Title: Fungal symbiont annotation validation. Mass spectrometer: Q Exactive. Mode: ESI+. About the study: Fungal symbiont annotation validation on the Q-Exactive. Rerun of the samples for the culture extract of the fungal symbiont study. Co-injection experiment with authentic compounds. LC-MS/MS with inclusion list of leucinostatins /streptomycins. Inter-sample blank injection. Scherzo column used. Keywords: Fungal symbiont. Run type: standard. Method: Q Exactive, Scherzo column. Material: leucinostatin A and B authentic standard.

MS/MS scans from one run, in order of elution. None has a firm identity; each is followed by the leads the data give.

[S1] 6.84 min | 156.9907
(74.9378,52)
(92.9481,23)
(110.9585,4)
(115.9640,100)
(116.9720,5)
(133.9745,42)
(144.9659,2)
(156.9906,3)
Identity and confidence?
Likely inorganic or metal-containing ion.

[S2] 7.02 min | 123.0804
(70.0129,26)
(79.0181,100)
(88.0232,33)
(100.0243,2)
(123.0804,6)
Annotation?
C8H11O+; most likely C8H10O as [M+H]+. No structure assigned.
Annotated peaks: 79.0181 C5H3O+ (loss of C3H8); 123.0804 C8H11O+ precursor
Structure candidates for C8H10O [M+H]+, most likely first: 4-Methylbenzyl alcohol, Cc1ccc(CO)cc1 (26%); other (74%)

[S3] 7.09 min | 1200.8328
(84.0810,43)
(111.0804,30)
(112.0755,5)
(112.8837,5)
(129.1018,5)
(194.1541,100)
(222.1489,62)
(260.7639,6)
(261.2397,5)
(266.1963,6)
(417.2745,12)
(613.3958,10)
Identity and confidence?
[M+H]+ of C62H109N11O12; a weak lead is CCC(=O)C=CCC(C)CC(NC(=O)C1CC(C)CN1C(=O)C=CC(C)CC)C(=O)NC(C(=O)NC(C)(C)C(=O)NC(CC(C)C)C(=O)NC(CC(C)C)C(=O)NC(C)(C)C(=O)NC(C)(C)C(=O)NCCC(=O)NC(C)CN(C)C)C(O)C(C)C or something close to it. Likely class: Peptidomimetics.
Annotated peaks: 84.0810 C5H10N+; 111.0804 C7H11O+; 112.0755 C6H10NO+; 129.1018 C6H13N2O+; 194.1541 C12H20NO+; 222.1489 C13H20NO2+; 261.2397 C11H29N6O+; 266.1963 C12H28NO5+; 417.2745 C24H37N2O4+
Structure candidates, most likely first: CCC(=O)C=CCC(C)CC(NC(=O)C1CC(C)CN1C(=O)C=CC(C)CC)C(=O)NC(C(=O)NC(C)(C)C(=O)NC(CC(C)C)C(=O)NC(CC(C)C)C(=O)NC(C)(C)C(=O)NC(C)(C)C(=O)NCCC(=O)NC(C)CN(C)C)C(O)C(C)C as [M+H]+ (42%); Leucinostatin A, CCC(=O)CC(O)CC(C)CC(NC(=O)C1CC(C)CN1C(=O)C=CC(C)CC)C(=O)NC(C(=O)NC(C)(C)C(=O)NC(CC(C)C)C(=O)NC(CC(C)C)C(=O)NC(C)(C)C(=O)NC(C)(C)C(=O)NCCC(=O)NC(C)CN(C)C)C(O)C(C)C as [M+H-H2O]+ (5%); other (53%)

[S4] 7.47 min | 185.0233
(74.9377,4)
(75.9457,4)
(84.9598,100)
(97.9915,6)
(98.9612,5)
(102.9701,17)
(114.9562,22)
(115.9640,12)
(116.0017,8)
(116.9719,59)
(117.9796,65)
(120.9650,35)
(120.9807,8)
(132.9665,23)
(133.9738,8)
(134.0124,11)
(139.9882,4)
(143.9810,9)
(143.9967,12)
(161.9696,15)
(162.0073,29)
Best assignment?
Likely inorganic or metal-containing ion.

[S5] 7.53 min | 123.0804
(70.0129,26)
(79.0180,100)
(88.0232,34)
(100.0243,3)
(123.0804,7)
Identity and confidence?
C8H11O+; most likely C8H10O as [M+H]+. No structure assigned.
Annotated peaks: 79.0180 C5H3O+ (loss of C3H8); 123.0804 C8H11O+ precursor
Structure candidates for C8H10O [M+H]+, most likely first: 4-Methylbenzyl alcohol, Cc1ccc(CO)cc1 (26%); other (74%)

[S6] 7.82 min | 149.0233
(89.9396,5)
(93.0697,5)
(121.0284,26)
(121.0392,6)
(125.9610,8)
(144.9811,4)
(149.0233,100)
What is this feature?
Ion formula C8H5O3+; adduct and structure open.

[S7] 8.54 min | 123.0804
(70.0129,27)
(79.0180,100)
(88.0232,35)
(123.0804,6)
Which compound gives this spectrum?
C8H11O+; most likely C8H10O as [M+H]+. No structure assigned.
Annotated peaks: 79.0180 C5H3O+ (loss of C3H8); 123.0804 C8H11O+ precursor
Structure candidates for C8H10O [M+H]+, most likely first: 4-Methylbenzyl alcohol, Cc1ccc(CO)cc1 (26%); other (74%)

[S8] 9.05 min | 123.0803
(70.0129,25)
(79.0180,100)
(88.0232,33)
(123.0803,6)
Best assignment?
C8H11O+; most likely C8H10O as [M+H]+. No structure assigned.
Annotated peaks: 79.0180 C5H3O+ (loss of C3H8); 123.0803 C8H11O+ precursor
Structure candidates for C8H10O [M+H]+, most likely first: 4-Methylbenzyl alcohol, Cc1ccc(CO)cc1 (26%); other (74%)

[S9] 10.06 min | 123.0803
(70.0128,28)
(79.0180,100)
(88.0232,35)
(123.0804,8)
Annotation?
C8H11O+; most likely C8H10O as [M+H]+. No structure assigned.
Annotated peaks: 79.0180 C5H3O+ (loss of C3H8); 123.0804 C8H11O+ precursor
Structure candidates for C8H10O [M+H]+, most likely first: 4-Methylbenzyl alcohol, Cc1ccc(CO)cc1 (26%); other (74%)

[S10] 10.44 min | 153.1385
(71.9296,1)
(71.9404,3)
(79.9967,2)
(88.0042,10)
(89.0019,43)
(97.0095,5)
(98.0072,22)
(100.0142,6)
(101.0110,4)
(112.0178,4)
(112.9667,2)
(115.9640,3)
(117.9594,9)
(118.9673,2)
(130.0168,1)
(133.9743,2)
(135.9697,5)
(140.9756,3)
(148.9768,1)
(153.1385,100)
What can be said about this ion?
Tentative composition C9H17N2+. This spectrum alone may not be enough to confirm it.

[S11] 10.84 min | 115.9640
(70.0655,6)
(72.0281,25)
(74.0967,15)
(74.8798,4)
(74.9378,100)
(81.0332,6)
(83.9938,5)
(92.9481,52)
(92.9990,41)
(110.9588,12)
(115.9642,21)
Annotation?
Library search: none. No formula scored well.

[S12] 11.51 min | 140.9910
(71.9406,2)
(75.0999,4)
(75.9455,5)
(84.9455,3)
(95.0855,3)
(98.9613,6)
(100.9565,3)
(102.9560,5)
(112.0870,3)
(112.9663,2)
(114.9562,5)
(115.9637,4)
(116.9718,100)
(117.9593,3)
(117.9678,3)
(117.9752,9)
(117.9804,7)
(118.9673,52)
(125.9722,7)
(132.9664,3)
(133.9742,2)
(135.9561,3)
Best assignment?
Likely inorganic or metal-containing ion.

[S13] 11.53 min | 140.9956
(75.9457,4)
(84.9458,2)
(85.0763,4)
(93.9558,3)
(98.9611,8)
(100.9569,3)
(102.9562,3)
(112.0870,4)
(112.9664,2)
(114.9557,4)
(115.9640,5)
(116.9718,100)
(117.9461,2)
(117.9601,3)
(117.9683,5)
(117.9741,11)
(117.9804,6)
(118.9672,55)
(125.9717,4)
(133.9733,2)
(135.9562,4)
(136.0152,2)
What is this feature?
Likely inorganic or metal-containing ion.

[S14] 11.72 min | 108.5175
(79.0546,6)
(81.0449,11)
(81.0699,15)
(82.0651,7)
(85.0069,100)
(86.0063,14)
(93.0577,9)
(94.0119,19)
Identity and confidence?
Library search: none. No formula scored well.

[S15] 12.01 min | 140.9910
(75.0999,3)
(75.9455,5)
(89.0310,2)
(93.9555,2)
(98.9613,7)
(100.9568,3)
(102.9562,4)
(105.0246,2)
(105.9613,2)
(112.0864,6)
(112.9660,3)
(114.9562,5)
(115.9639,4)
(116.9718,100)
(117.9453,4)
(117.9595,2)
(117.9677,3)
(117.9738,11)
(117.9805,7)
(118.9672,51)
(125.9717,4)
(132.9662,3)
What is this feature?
Likely inorganic or metal-containing ion.
